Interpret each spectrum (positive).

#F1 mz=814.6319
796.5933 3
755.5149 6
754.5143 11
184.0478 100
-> Ion formula probably C46H89NO8P+. This scan alone may not settle the call. Eluted at 1318 s.

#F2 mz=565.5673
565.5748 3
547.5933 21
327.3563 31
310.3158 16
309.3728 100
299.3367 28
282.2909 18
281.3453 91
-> Ion formula probably C36H73N2O2+. This scan alone may not settle the call. Some main peaks are unassigned, so the spectrum may be mixed. Eluted at 1365 s.

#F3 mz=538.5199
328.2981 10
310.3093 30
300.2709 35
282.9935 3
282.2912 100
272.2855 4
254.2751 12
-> Ion formula probably C34H68NO3+. (p = 0.70). Eluted at 1333 s.
Assigned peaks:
310.3093 C20H40NO+

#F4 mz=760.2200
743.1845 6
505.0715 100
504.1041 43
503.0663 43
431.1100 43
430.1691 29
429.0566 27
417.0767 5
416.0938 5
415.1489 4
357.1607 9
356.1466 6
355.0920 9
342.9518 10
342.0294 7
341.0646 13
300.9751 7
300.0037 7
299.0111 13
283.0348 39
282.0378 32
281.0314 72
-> Reads as siloxane background ion. This scan alone may not settle the call. (p = 0.93). Eluted at 1367 s.

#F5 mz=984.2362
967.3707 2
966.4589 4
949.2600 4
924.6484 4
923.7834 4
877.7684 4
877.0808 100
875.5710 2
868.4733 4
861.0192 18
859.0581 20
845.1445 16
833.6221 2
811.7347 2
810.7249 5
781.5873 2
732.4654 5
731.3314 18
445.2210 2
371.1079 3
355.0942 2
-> Reads as siloxane background ion. This scan alone may not settle the call. (p = 0.93). Eluted at 1320 s.

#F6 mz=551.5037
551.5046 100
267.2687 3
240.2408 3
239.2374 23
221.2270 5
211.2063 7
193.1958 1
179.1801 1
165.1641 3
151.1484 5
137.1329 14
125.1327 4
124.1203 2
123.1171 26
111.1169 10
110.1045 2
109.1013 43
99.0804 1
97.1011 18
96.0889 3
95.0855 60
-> Composition C35H67O4+; not identified further. Likely class: Glycerolipids. (p = 1.00). Eluted at 1383 s.
Assigned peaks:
95.0855 C7H11+
97.1011 C7H13+
109.1013 C8H13+
111.1169 C8H15+
123.1171 C9H15+
125.1327 C9H17+
137.1329 C10H17+
151.1484 C11H19+
165.1641 C12H21+
211.2063 C14H27O+
221.2270 C16H29+
239.2374 C16H31O+
267.2687 C18H35O+
551.5046 C35H67O4+ precursor

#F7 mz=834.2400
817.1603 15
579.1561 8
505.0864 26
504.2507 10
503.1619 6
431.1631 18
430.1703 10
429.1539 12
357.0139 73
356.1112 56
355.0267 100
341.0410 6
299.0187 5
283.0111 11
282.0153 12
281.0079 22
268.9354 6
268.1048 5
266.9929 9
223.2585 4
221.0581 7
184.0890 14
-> Reads as siloxane background ion. This scan alone may not settle the call. (p = 0.93). Eluted at 1416 s.

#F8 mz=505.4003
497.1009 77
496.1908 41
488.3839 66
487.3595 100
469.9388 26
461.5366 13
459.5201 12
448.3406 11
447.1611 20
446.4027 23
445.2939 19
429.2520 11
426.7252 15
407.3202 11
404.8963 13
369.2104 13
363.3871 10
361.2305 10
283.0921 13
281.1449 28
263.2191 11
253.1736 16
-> Ion formula probably C30H53N2O4+. This scan alone may not settle the call. Eluted at 1389 s.

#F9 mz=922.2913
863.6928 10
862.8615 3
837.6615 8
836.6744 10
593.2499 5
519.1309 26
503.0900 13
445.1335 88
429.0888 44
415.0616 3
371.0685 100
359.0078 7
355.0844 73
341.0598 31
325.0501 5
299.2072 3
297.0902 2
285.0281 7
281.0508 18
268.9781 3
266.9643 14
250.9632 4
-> Reads as siloxane background ion. This scan alone may not settle the call. (p = 0.93). Eluted at 1335 s.

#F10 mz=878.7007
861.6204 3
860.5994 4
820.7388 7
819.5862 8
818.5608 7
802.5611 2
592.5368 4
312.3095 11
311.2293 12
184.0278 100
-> Ion formula probably C52H97NO7P+. This scan alone may not settle the call. (p = 0.86). Eluted at 1428 s.

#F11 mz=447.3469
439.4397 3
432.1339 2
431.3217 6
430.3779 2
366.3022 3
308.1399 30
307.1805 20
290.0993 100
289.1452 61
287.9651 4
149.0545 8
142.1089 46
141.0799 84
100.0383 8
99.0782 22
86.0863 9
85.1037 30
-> Ion formula probably C28H47O4+. Some main peaks are unassigned, so the spectrum may be mixed. Eluted at 1347 s.

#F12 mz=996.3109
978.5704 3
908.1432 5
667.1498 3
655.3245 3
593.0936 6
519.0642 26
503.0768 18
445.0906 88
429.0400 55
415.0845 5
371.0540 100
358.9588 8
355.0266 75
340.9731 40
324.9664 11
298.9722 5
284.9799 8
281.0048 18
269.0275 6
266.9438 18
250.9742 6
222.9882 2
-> Reads as siloxane background ion. This scan alone may not settle the call. (p = 0.93). Eluted at 1377 s.

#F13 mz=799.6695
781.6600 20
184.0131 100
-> Ion C46H92N2O6P+, likely [M+H]+ of C46H91N2O6P; structure open. This scan alone may not settle the call. (p = 0.79). Eluted at 1350 s.
Assigned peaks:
781.6600 C46H90N2O5P+

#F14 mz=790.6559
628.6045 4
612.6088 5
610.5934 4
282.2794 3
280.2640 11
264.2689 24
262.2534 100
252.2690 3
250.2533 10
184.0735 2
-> Tentatively the lipid HexCer 42:3;O2 (C48H89NO8, [M+H-H2O]+). (p = 0.57). Eluted at 1348 s.
Assigned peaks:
250.2533 C17H32N+
262.2534 C18H32N+
264.2689 C18H34N+
280.2640 C18H34NO+
612.6088 C42H78NO+

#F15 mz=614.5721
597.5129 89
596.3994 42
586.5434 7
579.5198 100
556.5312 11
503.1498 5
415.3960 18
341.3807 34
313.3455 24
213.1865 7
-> Ion formula probably C37H76NO5+. Eluted at 1447 s.

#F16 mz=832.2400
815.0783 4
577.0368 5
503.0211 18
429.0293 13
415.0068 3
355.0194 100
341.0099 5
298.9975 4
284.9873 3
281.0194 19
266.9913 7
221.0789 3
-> Reads as siloxane background ion. This scan alone may not settle the call. (p = 0.93). Eluted at 1405 s.

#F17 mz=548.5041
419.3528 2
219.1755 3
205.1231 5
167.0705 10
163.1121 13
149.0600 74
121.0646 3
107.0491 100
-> Likely Irganox 1076, CCCCCCCCCCCCCCCCCCOC(=O)CCc1cc(C(C)(C)C)c(O)c(C(C)(C)C)c1 or a close isomer (C35H62O3, [M+NH4]+). Likely class: Fatty Acyls. (p = 0.82). Eluted at 1394 s.
Assigned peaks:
107.0491 C7H7O+
149.0600 C9H9O2+
163.1121 C11H15O+
167.0705 C9H11O3+
205.1231 C13H17O2+
Structure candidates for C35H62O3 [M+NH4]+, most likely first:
82% Irganox 1076, CCCCCCCCCCCCCCCCCCOC(=O)CCc1cc(C(C)(C)C)c(O)c(C(C)(C)C)c1
18% other

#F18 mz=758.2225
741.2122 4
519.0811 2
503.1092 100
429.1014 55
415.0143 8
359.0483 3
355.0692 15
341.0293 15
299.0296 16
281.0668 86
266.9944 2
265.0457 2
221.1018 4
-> Reads as siloxane background ion. This scan alone may not settle the call. (p = 0.93). Eluted at 1357 s.

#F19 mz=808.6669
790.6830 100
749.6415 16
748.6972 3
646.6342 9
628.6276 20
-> Ion formula probably C48H90NO8+. This scan alone may not settle the call. Some main peaks are unassigned, so the spectrum may be mixed. Eluted at 1347 s.

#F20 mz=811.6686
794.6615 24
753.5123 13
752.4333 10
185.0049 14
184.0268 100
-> Ion formula probably C47H92N2O6P+. This scan alone may not settle the call. Eluted at 1322 s.

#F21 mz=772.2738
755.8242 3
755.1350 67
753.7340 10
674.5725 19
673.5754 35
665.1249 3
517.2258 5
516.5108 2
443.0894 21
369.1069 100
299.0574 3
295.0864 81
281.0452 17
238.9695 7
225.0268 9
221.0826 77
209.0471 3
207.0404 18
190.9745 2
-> Reads as siloxane background ion. This scan alone may not settle the call. (p = 0.93). Eluted at 1433 s.

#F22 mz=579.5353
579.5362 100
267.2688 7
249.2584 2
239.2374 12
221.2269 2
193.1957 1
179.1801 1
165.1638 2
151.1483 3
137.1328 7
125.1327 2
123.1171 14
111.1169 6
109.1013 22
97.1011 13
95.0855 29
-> Ion formula probably C37H71O4+. Eluted at 1444 s.
Assigned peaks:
95.0855 C7H11+
97.1011 C7H13+
109.1013 C8H13+
111.1169 C8H15+
123.1171 C9H15+
125.1327 C9H17+
137.1328 C10H17+
151.1483 C11H19+
165.1638 C12H21+
221.2269 C16H29+
239.2374 C16H31O+
249.2584 C18H33+
267.2688 C18H35O+
579.5362 C37H71O4+ precursor

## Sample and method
Source: Homo sapiens
MS platform: LTQ Velos ETD
Study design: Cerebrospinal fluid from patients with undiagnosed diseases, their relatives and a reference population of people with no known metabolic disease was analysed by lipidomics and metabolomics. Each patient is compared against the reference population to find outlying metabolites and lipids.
Material: cerebrospinal fluid
Clinical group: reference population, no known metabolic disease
Method: LC-MS/MS lipidomics, positive mode
Dataset: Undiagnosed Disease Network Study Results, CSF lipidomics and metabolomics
